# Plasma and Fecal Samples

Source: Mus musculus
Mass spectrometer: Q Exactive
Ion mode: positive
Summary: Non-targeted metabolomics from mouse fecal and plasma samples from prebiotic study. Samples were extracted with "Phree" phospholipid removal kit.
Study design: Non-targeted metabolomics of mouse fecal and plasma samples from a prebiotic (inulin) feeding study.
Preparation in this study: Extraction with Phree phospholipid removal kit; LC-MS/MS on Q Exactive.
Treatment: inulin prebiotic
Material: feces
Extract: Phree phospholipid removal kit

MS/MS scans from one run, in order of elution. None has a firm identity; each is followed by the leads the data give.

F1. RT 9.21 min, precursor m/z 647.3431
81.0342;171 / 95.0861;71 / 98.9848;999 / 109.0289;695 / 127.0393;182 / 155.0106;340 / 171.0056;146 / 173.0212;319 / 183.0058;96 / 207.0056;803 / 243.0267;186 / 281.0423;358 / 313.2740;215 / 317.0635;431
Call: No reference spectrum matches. Formula candidates: C33H52NaO11+ 0.11. Low-mass fragments fit 127.0393 C6H7O3+, 109.0289 C6H5O2+, 95.0861 C7H11+, 81.0342 C5H5O+.

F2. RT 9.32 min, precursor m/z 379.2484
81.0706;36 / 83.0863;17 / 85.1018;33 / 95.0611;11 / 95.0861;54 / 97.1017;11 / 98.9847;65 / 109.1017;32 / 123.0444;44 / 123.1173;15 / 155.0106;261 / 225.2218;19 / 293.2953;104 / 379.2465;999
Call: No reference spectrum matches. No confident formula. Low-mass fragments fit 123.1173 C9H15+, 123.0444 C7H7O2+, 109.1017 C8H13+, 95.0861 C7H11+, 85.1018 C6H13+, 83.0863 C6H11+, 81.0706 C6H9+.

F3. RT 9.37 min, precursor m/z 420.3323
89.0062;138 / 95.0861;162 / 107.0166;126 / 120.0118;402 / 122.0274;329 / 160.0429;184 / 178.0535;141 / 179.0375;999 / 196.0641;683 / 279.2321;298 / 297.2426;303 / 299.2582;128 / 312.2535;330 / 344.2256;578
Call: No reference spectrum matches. No confident formula. Low-mass fragments fit 95.0861 C7H11+.
